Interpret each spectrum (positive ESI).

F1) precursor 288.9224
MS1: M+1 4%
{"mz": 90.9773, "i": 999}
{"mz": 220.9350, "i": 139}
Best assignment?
Likely inorganic or metal-containing ion. Estimated probability 0.65. Retention 5.2 min. Energy setting: 27.5.

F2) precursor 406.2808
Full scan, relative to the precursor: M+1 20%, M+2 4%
{"mz": 185.0813, "i": 999} C9H13O4+
{"mz": 129.0186, "i": 611} C5H5O4+
{"mz": 96.9632, "i": 152}
{"mz": 245.1387, "i": 113} C12H21O5+
{"mz": 164.9209, "i": 101}
{"mz": 212.1188, "i": 99}
{"mz": 80.9487, "i": 68}
{"mz": 283.2635, "i": 66}
{"mz": 157.0134, "i": 64} C6H5O5+
{"mz": 259.1545, "i": 61} C13H23O5+
{"mz": 360.3233, "i": 49}
Annotation?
Tentatively CCCCCCOC(=O)C(O)(CC(=O)OCCCC)CC(=O)OCCCC or a related isomer (C20H36O7, [M+NH4]+). Estimated probability 0.52. Retention 5.2 min. Energy setting: 27.5.
Possible structures for C20H36O7 [M+NH4]+ (probability): CCCCCCOC(=O)C(O)(CC(=O)OCCCC)CC(=O)OCCCC 41%; CCCCCCOC(=O)CC(O)(CC(=O)OCCCC)C(=O)OCCCC (in silico) 7%; other 52%

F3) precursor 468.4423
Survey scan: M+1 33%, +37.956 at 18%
{"mz": 368.3531, "i": 999} C23H46NO2+
{"mz": 468.4425, "i": 686} C29H58NO3+ (precursor)
{"mz": 311.2950, "i": 322} C20H39O2+
{"mz": 328.3216, "i": 180} C20H42NO2+
{"mz": 89.0604, "i": 178}
{"mz": 133.0863, "i": 154}
{"mz": 62.0609, "i": 150} C2H8NO+
{"mz": 102.0920, "i": 74} C5H12NO+
{"mz": 123.1172, "i": 65}
{"mz": 57.0708, "i": 54} C4H9+
{"mz": 96.9628, "i": 44}
{"mz": 71.0864, "i": 41} C5H11+
What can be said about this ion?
Tentatively CCCCCCCCCCCCCCCCCC(=O)OCCN1C(C)(C)CC(O)CC1(C)C or a related isomer (C29H57NO3, [M+H]+). Estimated probability 0.70. Retention 5.2 min. Energy setting: 27.5.
Possible structures for C29H57NO3 [M+H]+ (probability): CCCCCCCCCCCCCCCCCC(=O)OCCN1C(C)(C)CC(O)CC1(C)C 70%; other 30%

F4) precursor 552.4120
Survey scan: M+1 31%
{"mz": 135.1172, "i": 999}
{"mz": 133.0863, "i": 675} C6H13O3+
{"mz": 89.0604, "i": 591} C4H9O2+
{"mz": 191.1798, "i": 299} C14H23+
{"mz": 121.1017, "i": 261}
{"mz": 107.0861, "i": 210} C8H11+
{"mz": 195.1232, "i": 189} C8H19O5+
{"mz": 239.1494, "i": 185} C10H23O6+
{"mz": 177.1126, "i": 175} C8H17O4+
{"mz": 149.1329, "i": 154} C11H17+
{"mz": 83.0863, "i": 150} C6H11+
{"mz": 109.1017, "i": 128} C8H13+
{"mz": 95.0861, "i": 125} C7H11+
{"mz": 57.0708, "i": 96} C4H9+
{"mz": 149.1176, "i": 92} C7H17O3+
{"mz": 69.0707, "i": 85} C5H9+
{"mz": 153.1278, "i": 78} C10H17O+
{"mz": 96.9635, "i": 73}
Annotation?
Tentative composition C28H58NO9+. Estimated probability 0.64. Retention 5.2 min. Energy setting: 27.5.

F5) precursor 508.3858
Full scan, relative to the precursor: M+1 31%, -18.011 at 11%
{"mz": 135.1172, "i": 999}
{"mz": 89.0604, "i": 520} C4H9O2+
{"mz": 133.0863, "i": 467} C6H13O3+
{"mz": 191.1799, "i": 253} C14H23+
{"mz": 121.1017, "i": 253}
{"mz": 195.1233, "i": 203} C8H19O5+
{"mz": 107.0861, "i": 181} C8H11+
{"mz": 83.0863, "i": 170} C6H11+
{"mz": 95.0862, "i": 168} C7H11+
{"mz": 239.1495, "i": 165} C10H23O6+
{"mz": 109.1017, "i": 129} C8H13+
{"mz": 149.1329, "i": 127} C11H17+
{"mz": 283.1757, "i": 119} C12H27O7+
{"mz": 177.1125, "i": 115} C8H17O4+
{"mz": 151.0968, "i": 114} C6H15O4+
{"mz": 153.1278, "i": 100} C10H17O+
{"mz": 149.1178, "i": 81} C7H17O3+
{"mz": 57.0708, "i": 70} C4H9+
What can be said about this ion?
Likely formula C26H50O8 ([M+NH4]+, ion C26H54NO8+). Estimated probability 0.78. Retention 5.2 min. Energy setting: 27.5.

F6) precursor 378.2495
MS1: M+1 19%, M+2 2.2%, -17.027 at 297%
{"mz": 185.0813, "i": 999} C9H13O4+
{"mz": 129.0186, "i": 871} C5H5O4+
{"mz": 245.1388, "i": 165} C12H21O5+
{"mz": 89.0603, "i": 90} C4H9O2+
{"mz": 157.0138, "i": 86} C6H5O5+
{"mz": 164.9210, "i": 83}
{"mz": 224.8766, "i": 59}
{"mz": 259.1548, "i": 47} C13H23O5+
{"mz": 96.9638, "i": 45}
{"mz": 57.0708, "i": 41} C4H9+
What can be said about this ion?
[M+NH4]+ of C18H32O7, probably Tributyl citrate, CCCCOC(=O)CC(O)(CC(=O)OCCCC)C(=O)OCCCC. Likely class: Carboxylic acids and derivatives. Estimated probability 0.72. Retention 5.2 min. Energy setting: 27.5.
Possible structures for C18H32O7 [M+NH4]+ (probability): Tributyl citrate, CCCCOC(=O)CC(O)(CC(=O)OCCCC)C(=O)OCCCC 72%; tris(2-methylpropyl) 2-hydroxypropane-1,2,3-tricarboxylate, CC(C)COC(=O)CC(O)(CC(=O)OCC(C)C)C(=O)OCC(C)C 5%; dibutyl 2-(1-butylperoxyethenyl)-2-hydroxybutanedioate, C=C(OOCCCC)C(O)(CC(=O)OCCCC)C(=O)OCCCC 3%; other 20%

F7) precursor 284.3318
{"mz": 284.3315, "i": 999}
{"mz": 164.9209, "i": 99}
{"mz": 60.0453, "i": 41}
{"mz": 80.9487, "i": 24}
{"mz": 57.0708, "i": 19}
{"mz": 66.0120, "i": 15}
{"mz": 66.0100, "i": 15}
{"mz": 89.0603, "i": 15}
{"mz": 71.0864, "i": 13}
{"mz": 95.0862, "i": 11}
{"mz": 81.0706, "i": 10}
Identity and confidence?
Tentative composition C19H42N+. This spectrum alone may not be enough to confirm it. The spectrum may be mixed. Retention 5.3 min. Energy setting: 27.5.

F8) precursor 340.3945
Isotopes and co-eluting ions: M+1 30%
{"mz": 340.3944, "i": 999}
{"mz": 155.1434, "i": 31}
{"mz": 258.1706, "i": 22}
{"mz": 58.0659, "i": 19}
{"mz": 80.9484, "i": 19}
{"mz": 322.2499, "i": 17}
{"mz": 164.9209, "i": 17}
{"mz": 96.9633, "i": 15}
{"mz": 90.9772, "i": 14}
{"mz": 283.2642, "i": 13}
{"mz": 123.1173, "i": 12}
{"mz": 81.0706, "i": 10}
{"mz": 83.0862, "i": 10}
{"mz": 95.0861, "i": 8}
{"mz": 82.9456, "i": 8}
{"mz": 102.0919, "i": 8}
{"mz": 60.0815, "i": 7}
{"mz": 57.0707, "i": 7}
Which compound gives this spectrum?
Fragments with one fitting formula: 102.0919 C5H12NO+, 95.0861 C7H11+, 83.0862 C6H11+, 81.0706 C6H9+, 60.0815 C3H10N+, 58.0659 C3H8N+, 57.0707 C4H9+. Retention 5.3 min. Energy setting: 27.5.

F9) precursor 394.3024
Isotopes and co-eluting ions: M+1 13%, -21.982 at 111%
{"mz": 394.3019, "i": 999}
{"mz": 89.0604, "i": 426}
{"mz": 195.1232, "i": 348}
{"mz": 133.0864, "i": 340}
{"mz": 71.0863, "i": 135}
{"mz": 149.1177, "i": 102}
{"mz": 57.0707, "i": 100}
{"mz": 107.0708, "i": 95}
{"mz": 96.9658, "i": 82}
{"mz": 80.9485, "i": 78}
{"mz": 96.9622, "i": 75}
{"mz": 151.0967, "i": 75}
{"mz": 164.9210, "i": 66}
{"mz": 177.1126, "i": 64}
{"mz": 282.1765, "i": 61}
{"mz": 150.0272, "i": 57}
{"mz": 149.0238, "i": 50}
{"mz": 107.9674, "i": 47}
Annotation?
Fragments with one fitting formula: 149.1177 C7H17O3+, 133.0864 C6H13O3+, 107.0708 C4H11O3+, 89.0604 C4H9O2+, 71.0863 C5H11+, 57.0707 C4H9+. Commonly read as 133.0864 (polyethylene glycol unit), 89.0604 (polyethylene glycol unit), though other structures fit. Retention 5.3 min. Energy setting: 27.5.

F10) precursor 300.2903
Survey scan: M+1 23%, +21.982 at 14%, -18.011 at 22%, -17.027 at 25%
{"mz": 300.2903, "i": 999} C18H38NO2+ (precursor)
{"mz": 164.9208, "i": 201}
{"mz": 104.0712, "i": 145} C4H10NO2+
{"mz": 89.0604, "i": 63}
{"mz": 58.0660, "i": 48} C3H8N+
{"mz": 133.0863, "i": 46}
{"mz": 71.0864, "i": 29} C5H11+
{"mz": 180.8948, "i": 26}
{"mz": 57.0707, "i": 26} C4H9+
{"mz": 85.1019, "i": 22} C6H13+
{"mz": 177.1127, "i": 20}
{"mz": 62.0609, "i": 19} C2H8NO+
{"mz": 96.9631, "i": 19}
{"mz": 95.0861, "i": 17} C7H11+
{"mz": 265.1794, "i": 14}
{"mz": 283.1758, "i": 13}
{"mz": 69.0706, "i": 11} C5H9+
{"mz": 159.0827, "i": 11}
Which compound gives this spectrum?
Composition C18H38NO2+; not identified further. Estimated probability 0.99. Retention 5.3 min. Energy setting: 27.5.

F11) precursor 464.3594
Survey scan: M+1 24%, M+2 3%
{"mz": 135.1172, "i": 999}
{"mz": 133.0863, "i": 517}
{"mz": 89.0604, "i": 466}
{"mz": 239.1493, "i": 418} C10H23O6+
{"mz": 195.1231, "i": 286} C8H19O5+
{"mz": 95.0862, "i": 283} C7H11+
{"mz": 121.1017, "i": 255}
{"mz": 191.1798, "i": 254} C14H23+
{"mz": 107.0861, "i": 201} C8H11+
{"mz": 151.0969, "i": 199} C6H15O4+
{"mz": 109.1017, "i": 179} C8H13+
{"mz": 74.0972, "i": 175}
{"mz": 83.0863, "i": 151} C6H11+
{"mz": 153.1278, "i": 131} C10H17O+
{"mz": 149.1328, "i": 125} C11H17+
{"mz": 177.1127, "i": 103}
{"mz": 149.1175, "i": 92} C7H17O3+
{"mz": 69.0707, "i": 82} C5H9+
What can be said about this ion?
Tentative composition C24H50NO7+. This spectrum alone may not be enough to confirm it. Estimated probability 0.81. Retention 5.3 min. Energy setting: 27.5.
Possible structures for C24H46O7 [M+NH4]+ (probability): Tetraethylene glycol di(2-ethylhexanoate), CCCCC(CC)C(=O)OCCOCCOCCOCCOC(=O)C(CC)CCCC 48%; 2-[2-[2-(2-octanoyloxyethoxy)ethoxy]ethoxy]ethyl octanoate, CCCCCCCC(=O)OCCOCCOCCOCCOC(=O)CCCCCCC 3%; other 49%

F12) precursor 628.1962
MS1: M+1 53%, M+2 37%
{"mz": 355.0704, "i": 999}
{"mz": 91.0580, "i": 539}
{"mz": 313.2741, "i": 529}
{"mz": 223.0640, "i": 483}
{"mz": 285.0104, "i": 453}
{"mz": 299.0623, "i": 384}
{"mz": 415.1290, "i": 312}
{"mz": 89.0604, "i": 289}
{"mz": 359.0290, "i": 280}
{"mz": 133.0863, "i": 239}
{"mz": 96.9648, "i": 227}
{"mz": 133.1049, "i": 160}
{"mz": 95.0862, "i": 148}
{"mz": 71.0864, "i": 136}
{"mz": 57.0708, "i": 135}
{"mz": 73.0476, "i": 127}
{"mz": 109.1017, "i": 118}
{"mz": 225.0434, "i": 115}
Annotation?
Likely siloxane background ion. Estimated probability 0.95. Retention 5.3 min. Energy setting: 27.5.

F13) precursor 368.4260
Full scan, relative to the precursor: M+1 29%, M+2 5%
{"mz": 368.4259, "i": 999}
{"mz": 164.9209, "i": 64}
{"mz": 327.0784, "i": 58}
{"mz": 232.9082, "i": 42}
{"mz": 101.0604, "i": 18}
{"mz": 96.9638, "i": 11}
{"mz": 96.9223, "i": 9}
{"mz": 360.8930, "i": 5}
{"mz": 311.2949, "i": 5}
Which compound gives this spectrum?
Tentative composition C25H54N+. Retention 5.3 min. Energy setting: 27.5.

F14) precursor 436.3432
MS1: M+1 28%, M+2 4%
{"mz": 149.0237, "i": 999} C8H5O3+
{"mz": 71.0864, "i": 268} C5H11+
{"mz": 167.0343, "i": 266} C8H7O4+
{"mz": 57.0708, "i": 166} C4H9+
{"mz": 209.0813, "i": 163} C11H13O4+
{"mz": 191.0707, "i": 88} C11H11O3+
What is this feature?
Likely formula C26H42O4 ([M+NH4]+, ion C26H46NO4+). Likely class: Benzene and substituted derivatives. Estimated probability 0.91. Retention 5.3 min. Energy setting: 27.5.
Possible structures for C26H42O4 [M+NH4]+ (probability): Dinonyl phthalate, CCCCCCCCCOC(=O)c1ccccc1C(=O)OCCCCCCCCC 11%; Octyl decyl phthalate, CCCCCCCCCCOC(=O)c1ccccc1C(=O)OCCCCCCCC 5%; 1-O-heptyl 2-O-undecyl benzene-1,2-dicarboxylate, CCCCCCCCCCCOC(=O)c1ccccc1C(=O)OCCCCCCC 4%; bis(2-ethylheptyl) benzene-1,2-dicarboxylate, CCCCCC(CC)COC(=O)c1ccccc1C(=O)OCC(CC)CCCCC 3%; other 77%

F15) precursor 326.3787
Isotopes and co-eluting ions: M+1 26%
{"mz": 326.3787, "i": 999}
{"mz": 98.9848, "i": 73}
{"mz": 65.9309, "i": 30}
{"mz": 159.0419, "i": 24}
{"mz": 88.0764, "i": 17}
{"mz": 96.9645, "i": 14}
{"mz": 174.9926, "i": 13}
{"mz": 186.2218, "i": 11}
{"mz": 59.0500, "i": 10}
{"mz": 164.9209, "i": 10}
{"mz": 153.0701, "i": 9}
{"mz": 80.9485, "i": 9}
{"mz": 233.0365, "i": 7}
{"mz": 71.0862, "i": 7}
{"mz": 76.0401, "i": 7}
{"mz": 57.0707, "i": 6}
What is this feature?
Tentative composition C22H48N+. Retention 5.3 min. Energy setting: 27.5.

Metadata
Sample origin: Homo sapiens
Mass spectrometer: Thermo Q Exactive Orbitrap
Sample: material: adipose tissue; clinical group: healthy; extract: hexane phase (neutral lipids); chromatography: Reversed phase; Thermo Accucore C18 (150 x 2.1mm,2.6um); sample source: Abdominal WAT; extraction phase: HEX
Data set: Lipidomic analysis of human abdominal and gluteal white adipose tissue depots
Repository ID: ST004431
